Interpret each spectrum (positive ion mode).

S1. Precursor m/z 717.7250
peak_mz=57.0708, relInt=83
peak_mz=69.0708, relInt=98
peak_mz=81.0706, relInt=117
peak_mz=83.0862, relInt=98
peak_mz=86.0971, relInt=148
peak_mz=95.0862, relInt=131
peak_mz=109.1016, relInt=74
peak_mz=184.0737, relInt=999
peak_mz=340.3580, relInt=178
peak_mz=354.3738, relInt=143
By mass alone: 109.1016 C8H13+, 95.0862 C7H11+, 86.0971 C5H12N+, 83.0862 C6H11+, 81.0706 C6H9+, 69.0708 C5H9+. Elutes at 16.2 min.

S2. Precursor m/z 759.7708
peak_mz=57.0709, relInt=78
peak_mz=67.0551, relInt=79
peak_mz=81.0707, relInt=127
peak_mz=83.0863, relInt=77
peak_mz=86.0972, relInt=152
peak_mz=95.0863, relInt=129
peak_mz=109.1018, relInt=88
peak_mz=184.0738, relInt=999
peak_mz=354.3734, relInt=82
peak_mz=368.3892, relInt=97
By mass alone: 109.1018 C8H13+, 95.0863 C7H11+, 86.0972 C5H12N+, 83.0863 C6H11+, 81.0707 C6H9+, 67.0551 C5H7+. Elutes at 16.5 min.

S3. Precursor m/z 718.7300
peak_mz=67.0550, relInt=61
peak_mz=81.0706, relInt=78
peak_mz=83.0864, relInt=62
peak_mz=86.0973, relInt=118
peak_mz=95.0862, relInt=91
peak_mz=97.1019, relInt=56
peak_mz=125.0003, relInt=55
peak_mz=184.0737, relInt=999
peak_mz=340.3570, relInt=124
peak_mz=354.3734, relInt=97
By mass alone: 97.1019 C7H13+, 95.0862 C7H11+, 86.0973 C5H12N+, 83.0864 C6H11+, 81.0706 C6H9+, 67.0550 C5H7+. Elutes at 16.0 min.

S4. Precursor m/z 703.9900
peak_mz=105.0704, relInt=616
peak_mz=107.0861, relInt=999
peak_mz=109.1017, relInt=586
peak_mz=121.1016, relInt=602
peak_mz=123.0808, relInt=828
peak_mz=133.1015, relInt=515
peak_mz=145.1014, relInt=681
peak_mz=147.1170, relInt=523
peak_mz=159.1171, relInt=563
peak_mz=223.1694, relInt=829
By mass alone: 159.1171 C12H15+, 147.1170 C11H15+, 145.1014 C11H13+, 133.1015 C10H13+, 123.0808 C8H11O+, 109.1017 C8H13+, 107.0861 C8H11+, 105.0704 C8H9+. Elutes at 14.3 min.

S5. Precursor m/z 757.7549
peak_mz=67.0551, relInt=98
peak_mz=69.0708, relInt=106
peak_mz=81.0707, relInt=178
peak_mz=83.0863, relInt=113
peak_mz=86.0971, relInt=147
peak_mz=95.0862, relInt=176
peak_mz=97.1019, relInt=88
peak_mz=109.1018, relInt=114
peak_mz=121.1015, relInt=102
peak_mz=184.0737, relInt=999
By mass alone: 109.1018 C8H13+, 97.1019 C7H13+, 95.0862 C7H11+, 86.0971 C5H12N+, 83.0863 C6H11+, 81.0707 C6H9+, 69.0708 C5H9+, 67.0551 C5H7+. Elutes at 16.3 min.

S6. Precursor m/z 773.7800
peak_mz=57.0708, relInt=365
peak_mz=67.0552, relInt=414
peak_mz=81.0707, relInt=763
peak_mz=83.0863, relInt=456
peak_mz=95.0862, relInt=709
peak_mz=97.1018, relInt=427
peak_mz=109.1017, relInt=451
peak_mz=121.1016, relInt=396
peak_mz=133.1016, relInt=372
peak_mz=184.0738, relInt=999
By mass alone: 133.1016 C10H13+, 109.1017 C8H13+, 97.1018 C7H13+, 95.0862 C7H11+, 83.0863 C6H11+, 81.0707 C6H9+, 67.0552 C5H7+. Elutes at 16.4 min.

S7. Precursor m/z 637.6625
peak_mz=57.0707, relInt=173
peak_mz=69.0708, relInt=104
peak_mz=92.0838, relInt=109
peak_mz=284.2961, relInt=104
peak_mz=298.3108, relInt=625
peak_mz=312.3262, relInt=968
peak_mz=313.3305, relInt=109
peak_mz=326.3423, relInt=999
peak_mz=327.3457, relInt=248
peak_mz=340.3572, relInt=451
By mass alone: 69.0708 C5H9+, 57.0707 C4H9+. Elutes at 15.5 min.

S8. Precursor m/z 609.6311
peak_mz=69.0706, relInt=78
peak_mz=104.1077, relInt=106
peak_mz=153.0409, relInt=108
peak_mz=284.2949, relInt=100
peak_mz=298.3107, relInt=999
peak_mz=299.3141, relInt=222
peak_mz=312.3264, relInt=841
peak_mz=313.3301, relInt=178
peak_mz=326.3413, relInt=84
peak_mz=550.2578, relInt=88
Ranked ion formulas (unconfirmed): C39H81N2O2+, score 0.15. By mass alone: 104.1077 C5H14NO+, 69.0706 C5H9+. Elutes at 15.3 min.

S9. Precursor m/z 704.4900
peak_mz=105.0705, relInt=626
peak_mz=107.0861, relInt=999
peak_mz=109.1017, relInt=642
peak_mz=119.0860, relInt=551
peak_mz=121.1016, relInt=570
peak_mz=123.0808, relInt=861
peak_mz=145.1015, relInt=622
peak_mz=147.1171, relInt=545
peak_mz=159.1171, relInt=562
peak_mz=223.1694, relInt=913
Ranked ion formulas (unconfirmed): C44H66NO6+, score 0.15. By mass alone: 159.1171 C12H15+, 147.1171 C11H15+, 145.1015 C11H13+, 123.0808 C8H11O+, 119.0860 C9H11+, 109.1017 C8H13+, 107.0861 C8H11+, 105.0705 C8H9+. Elutes at 14.4 min.

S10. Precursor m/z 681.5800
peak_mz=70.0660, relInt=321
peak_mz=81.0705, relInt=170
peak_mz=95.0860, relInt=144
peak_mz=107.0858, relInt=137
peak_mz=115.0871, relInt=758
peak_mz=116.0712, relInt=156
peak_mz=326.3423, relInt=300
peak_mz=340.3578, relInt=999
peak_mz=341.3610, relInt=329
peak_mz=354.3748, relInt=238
By mass alone: 116.0712 C5H10NO2+, 115.0871 C5H11N2O+, 107.0858 C8H11+, 95.0860 C7H11+, 81.0705 C6H9+, 70.0660 C4H8N+. Often a marker: 70.0660 (proline immonium); isomers are possible. Elutes at 15.9 min.

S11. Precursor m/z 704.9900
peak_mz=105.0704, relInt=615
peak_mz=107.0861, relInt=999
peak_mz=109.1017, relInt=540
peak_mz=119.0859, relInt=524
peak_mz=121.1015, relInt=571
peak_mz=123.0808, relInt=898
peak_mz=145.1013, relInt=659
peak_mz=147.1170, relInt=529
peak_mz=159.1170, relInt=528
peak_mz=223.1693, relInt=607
By mass alone: 159.1170 C12H15+, 147.1170 C11H15+, 145.1013 C11H13+, 123.0808 C8H11O+, 119.0859 C9H11+, 109.1017 C8H13+, 107.0861 C8H11+, 105.0704 C8H9+. Elutes at 14.0 min.

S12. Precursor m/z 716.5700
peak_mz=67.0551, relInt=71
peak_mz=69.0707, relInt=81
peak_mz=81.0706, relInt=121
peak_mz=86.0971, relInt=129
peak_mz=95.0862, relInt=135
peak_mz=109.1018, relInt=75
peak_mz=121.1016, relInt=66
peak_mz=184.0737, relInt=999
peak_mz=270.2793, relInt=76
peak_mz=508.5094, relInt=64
Ion formula probably C39H79N3O6P+. Elutes at 16.2 min.
Assigned peaks: 67.0551 C5H7+; 69.0707 C5H9+; 81.0706 C6H9+; 86.0971 C5H12N+; 95.0862 C7H11+; 109.1018 C8H13+; 184.0737 C5H15NO4P+; 270.2793 C17H36NO+; 508.5094 C33H66NO2+

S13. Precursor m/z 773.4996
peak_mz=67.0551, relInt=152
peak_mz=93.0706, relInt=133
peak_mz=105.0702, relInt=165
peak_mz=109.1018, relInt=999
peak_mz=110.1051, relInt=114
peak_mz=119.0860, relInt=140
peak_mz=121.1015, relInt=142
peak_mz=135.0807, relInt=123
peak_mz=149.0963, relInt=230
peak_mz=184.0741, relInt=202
By mass alone: 119.0860 C9H11+, 109.1018 C8H13+, 105.0702 C8H9+, 93.0706 C7H9+, 67.0551 C5H7+. Elutes at 15.0 min.

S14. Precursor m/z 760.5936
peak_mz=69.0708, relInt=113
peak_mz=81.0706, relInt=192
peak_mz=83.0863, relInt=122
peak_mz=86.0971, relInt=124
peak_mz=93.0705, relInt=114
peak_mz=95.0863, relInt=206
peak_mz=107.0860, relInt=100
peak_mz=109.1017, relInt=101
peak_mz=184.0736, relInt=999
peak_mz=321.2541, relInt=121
By mass alone: 109.1017 C8H13+, 107.0860 C8H11+, 95.0863 C7H11+, 93.0705 C7H9+, 86.0971 C5H12N+, 83.0863 C6H11+, 81.0706 C6H9+, 69.0708 C5H9+. Elutes at 15.8 min.

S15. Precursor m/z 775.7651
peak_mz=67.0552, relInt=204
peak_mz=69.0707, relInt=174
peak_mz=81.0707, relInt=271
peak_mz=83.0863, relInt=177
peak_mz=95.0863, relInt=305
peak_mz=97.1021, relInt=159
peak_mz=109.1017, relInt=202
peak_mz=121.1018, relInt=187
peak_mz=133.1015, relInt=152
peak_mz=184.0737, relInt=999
By mass alone: 133.1015 C10H13+, 109.1017 C8H13+, 97.1021 C7H13+, 95.0863 C7H11+, 83.0863 C6H11+, 81.0707 C6H9+, 69.0707 C5H9+, 67.0552 C5H7+. Elutes at 16.3 min.

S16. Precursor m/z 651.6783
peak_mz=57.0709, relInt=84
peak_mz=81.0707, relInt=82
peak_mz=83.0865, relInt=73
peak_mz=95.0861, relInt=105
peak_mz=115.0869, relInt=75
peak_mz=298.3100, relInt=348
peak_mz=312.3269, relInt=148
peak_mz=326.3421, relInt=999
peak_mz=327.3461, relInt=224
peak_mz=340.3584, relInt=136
Possibly a dimer of the ion at 326.3421. By mass alone: 115.0869 C5H11N2O+, 95.0861 C7H11+, 83.0865 C6H11+, 81.0707 C6H9+. Elutes at 15.6 min.

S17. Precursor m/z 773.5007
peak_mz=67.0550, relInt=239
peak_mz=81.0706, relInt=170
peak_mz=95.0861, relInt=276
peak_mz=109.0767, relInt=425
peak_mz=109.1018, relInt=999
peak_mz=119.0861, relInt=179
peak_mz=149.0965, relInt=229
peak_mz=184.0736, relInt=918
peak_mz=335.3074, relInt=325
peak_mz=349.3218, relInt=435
By mass alone: 149.0965 C10H13O+, 119.0861 C9H11+, 109.1018 C8H13+, 109.0767 C6H9N2+, 95.0861 C7H11+, 81.0706 C6H9+, 67.0550 C5H7+. Elutes at 15.4 min.

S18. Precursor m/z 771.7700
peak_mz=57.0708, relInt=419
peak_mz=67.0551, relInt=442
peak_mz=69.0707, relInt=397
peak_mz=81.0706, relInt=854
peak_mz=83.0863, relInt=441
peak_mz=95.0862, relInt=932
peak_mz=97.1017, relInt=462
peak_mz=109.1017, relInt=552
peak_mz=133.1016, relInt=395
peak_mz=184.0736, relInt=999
By mass alone: 133.1016 C10H13+, 109.1017 C8H13+, 97.1017 C7H13+, 95.0862 C7H11+, 83.0863 C6H11+, 81.0706 C6H9+, 69.0707 C5H9+, 67.0551 C5H7+, 57.0708 C4H9+. Elutes at 16.3 min.

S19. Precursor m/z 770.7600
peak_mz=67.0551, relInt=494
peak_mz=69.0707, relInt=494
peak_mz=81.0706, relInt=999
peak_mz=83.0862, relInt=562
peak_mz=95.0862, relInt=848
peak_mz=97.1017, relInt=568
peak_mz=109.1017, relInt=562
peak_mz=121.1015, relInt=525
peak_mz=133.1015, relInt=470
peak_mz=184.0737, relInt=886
By mass alone: 133.1015 C10H13+, 109.1017 C8H13+, 97.1017 C7H13+, 95.0862 C7H11+, 83.0862 C6H11+, 81.0706 C6H9+, 69.0707 C5H9+, 67.0551 C5H7+. Elutes at 16.2 min.

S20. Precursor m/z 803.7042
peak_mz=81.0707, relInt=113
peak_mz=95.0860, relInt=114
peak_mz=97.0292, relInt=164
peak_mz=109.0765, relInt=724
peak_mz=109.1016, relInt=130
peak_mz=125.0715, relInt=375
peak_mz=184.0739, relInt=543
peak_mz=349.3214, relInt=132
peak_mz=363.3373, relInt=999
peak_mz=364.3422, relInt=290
By mass alone: 125.0715 C6H9N2O+, 109.1016 C8H13+, 109.0765 C6H9N2+, 97.0292 C5H5O2+, 95.0860 C7H11+, 81.0707 C6H9+. Elutes at 15.7 min.

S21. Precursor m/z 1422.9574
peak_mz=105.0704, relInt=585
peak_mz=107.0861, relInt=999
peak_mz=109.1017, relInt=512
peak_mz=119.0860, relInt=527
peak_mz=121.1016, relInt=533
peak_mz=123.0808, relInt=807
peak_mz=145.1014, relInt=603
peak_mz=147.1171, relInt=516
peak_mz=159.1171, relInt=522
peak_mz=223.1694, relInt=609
By mass alone: 159.1171 C12H15+, 147.1171 C11H15+, 145.1014 C11H13+, 123.0808 C8H11O+, 119.0860 C9H11+, 109.1017 C8H13+, 107.0861 C8H11+, 105.0704 C8H9+. Elutes at 13.7 min.

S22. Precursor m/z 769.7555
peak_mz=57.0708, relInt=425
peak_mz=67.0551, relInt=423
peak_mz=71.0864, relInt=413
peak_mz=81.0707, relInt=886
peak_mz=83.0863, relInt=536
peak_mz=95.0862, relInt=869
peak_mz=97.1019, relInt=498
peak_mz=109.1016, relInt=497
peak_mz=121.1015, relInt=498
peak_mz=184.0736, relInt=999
By mass alone: 109.1016 C8H13+, 97.1019 C7H13+, 95.0862 C7H11+, 83.0863 C6H11+, 81.0707 C6H9+, 71.0864 C5H11+, 67.0551 C5H7+, 57.0708 C4H9+. Elutes at 16.3 min.

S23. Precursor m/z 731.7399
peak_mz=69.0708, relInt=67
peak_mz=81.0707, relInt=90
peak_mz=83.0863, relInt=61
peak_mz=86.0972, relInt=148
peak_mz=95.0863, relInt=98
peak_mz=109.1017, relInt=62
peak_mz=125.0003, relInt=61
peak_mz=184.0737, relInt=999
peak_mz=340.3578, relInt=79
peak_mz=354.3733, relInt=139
By mass alone: 109.1017 C8H13+, 95.0863 C7H11+, 86.0972 C5H12N+, 83.0863 C6H11+, 81.0707 C6H9+, 69.0708 C5H9+. Elutes at 16.3 min.

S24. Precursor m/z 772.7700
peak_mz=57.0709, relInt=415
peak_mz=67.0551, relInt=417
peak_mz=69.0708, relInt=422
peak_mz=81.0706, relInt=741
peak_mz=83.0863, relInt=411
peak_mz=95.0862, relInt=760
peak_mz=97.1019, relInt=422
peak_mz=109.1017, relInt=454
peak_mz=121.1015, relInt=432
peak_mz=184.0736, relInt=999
By mass alone: 109.1017 C8H13+, 97.1019 C7H13+, 95.0862 C7H11+, 83.0863 C6H11+, 81.0706 C6H9+, 69.0708 C5H9+, 67.0551 C5H7+. Elutes at 16.4 min.

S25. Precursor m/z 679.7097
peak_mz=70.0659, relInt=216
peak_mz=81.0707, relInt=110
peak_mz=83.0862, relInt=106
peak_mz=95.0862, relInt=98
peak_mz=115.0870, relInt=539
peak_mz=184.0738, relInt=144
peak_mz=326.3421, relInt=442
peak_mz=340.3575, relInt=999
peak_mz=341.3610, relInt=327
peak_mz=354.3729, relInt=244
Possibly a dimer of the ion at 340.3575. Ranked ion formulas (unconfirmed): C44H91N2O2+, score 0.08. By mass alone: 115.0870 C5H11N2O+, 95.0862 C7H11+, 83.0862 C6H11+, 81.0707 C6H9+, 70.0659 C4H8N+. Often a marker: 70.0659 (proline immonium); isomers are possible. Elutes at 15.8 min.

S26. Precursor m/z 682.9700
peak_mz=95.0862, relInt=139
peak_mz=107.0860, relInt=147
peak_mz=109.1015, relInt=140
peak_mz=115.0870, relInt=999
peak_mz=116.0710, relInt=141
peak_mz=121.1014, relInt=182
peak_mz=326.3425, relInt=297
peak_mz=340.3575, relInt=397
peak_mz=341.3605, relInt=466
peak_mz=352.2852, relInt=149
By mass alone: 116.0710 C5H10NO2+, 115.0870 C5H11N2O+, 109.1015 C8H13+, 107.0860 C8H11+, 95.0862 C7H11+. Elutes at 15.9 min.

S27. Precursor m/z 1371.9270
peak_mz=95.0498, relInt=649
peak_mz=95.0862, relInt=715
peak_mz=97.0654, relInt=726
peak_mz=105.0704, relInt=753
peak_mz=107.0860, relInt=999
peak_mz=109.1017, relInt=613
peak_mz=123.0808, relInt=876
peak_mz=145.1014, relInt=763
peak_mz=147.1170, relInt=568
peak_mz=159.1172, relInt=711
Ion formula probably C78H131O19+. This ion alone may not settle the call. Elutes at 13.9 min.
Assigned peaks: 95.0498 C6H7O+; 95.0862 C7H11+; 97.0654 C6H9O+; 105.0704 C8H9+; 107.0860 C8H11+; 109.1017 C8H13+; 123.0808 C8H11O+; 145.1014 C11H13+; 147.1170 C11H15+; 159.1172 C12H15+

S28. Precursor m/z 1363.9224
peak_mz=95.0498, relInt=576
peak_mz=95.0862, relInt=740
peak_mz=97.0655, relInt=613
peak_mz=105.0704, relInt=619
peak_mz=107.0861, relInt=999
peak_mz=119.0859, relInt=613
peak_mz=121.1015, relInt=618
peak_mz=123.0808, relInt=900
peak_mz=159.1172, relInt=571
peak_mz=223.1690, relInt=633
Ion formula probably C76H131O20+. Elutes at 13.8 min.
Assigned peaks: 95.0498 C6H7O+; 95.0862 C7H11+; 97.0655 C6H9O+; 105.0704 C8H9+; 107.0861 C8H11+; 119.0859 C9H11+; 123.0808 C8H11O+; 159.1172 C12H15+

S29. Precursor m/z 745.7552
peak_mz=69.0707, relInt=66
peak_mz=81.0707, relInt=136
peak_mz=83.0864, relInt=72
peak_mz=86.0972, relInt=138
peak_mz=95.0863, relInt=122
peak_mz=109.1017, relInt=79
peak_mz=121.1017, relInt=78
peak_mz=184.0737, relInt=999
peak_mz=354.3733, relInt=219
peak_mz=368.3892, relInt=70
By mass alone: 109.1017 C8H13+, 95.0863 C7H11+, 86.0972 C5H12N+, 83.0864 C6H11+, 81.0707 C6H9+, 69.0707 C5H9+. Elutes at 16.4 min.

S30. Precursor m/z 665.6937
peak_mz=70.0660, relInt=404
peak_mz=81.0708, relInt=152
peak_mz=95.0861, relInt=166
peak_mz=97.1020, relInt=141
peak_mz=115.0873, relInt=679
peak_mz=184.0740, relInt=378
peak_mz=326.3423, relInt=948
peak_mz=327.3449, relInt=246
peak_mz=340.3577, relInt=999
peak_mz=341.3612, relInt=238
Ranked ion formulas (unconfirmed): C43H89N2O2+, score 0.10. By mass alone: 115.0873 C5H11N2O+, 97.1020 C7H13+, 95.0861 C7H11+, 81.0708 C6H9+, 70.0660 C4H8N+. Often a marker: 70.0660 (proline immonium); isomers are possible. Elutes at 15.9 min.

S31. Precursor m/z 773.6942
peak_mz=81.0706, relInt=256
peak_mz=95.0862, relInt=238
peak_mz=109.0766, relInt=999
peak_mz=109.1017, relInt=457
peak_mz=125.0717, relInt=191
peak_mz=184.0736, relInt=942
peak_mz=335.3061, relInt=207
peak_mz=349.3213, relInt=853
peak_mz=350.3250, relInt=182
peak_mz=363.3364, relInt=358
By mass alone: 125.0717 C6H9N2O+, 109.1017 C8H13+, 109.0766 C6H9N2+, 95.0862 C7H11+, 81.0706 C6H9+. Elutes at 15.6 min.

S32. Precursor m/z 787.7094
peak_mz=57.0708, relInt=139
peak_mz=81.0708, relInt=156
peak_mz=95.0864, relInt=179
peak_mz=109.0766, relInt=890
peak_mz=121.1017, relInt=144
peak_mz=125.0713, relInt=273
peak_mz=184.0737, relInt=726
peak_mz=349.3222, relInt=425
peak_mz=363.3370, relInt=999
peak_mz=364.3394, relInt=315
By mass alone: 125.0713 C6H9N2O+, 109.0766 C6H9N2+, 95.0864 C7H11+, 81.0708 C6H9+, 57.0708 C4H9+. Elutes at 15.8 min.

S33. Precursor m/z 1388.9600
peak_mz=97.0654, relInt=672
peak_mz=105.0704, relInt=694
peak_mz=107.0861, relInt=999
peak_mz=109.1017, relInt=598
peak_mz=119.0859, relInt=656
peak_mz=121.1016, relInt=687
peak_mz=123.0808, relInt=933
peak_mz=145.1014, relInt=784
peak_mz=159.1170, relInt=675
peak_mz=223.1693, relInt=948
Ion formula probably C78H134NO19+. This ion alone may not settle the call. Elutes at 14.7 min.
Assigned peaks: 97.0654 C6H9O+; 105.0704 C8H9+; 107.0861 C8H11+; 109.1017 C8H13+; 119.0859 C9H11+; 123.0808 C8H11O+; 145.1014 C11H13+; 159.1170 C12H15+; 223.1693 C14H23O2+

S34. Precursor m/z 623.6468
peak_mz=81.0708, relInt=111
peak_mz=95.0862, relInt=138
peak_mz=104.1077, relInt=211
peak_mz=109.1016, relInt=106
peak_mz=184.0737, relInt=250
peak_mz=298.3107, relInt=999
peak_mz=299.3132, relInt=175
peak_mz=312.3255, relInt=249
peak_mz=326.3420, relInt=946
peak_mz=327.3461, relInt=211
Ranked ion formulas (unconfirmed): C40H83N2O2+, score 0.11. By mass alone: 109.1016 C8H13+, 104.1077 C5H14NO+, 95.0862 C7H11+, 81.0708 C6H9+. Often a marker: 104.1077 (choline); isomers are possible. Elutes at 15.5 min.

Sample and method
Organism or sample type: Theonella swinhoei
MS platform: Q Exactive
Preparation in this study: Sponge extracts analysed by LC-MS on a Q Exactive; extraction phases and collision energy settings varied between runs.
Extract: 1-phase extraction
Study: Theonella swinhoei (white chemotype)
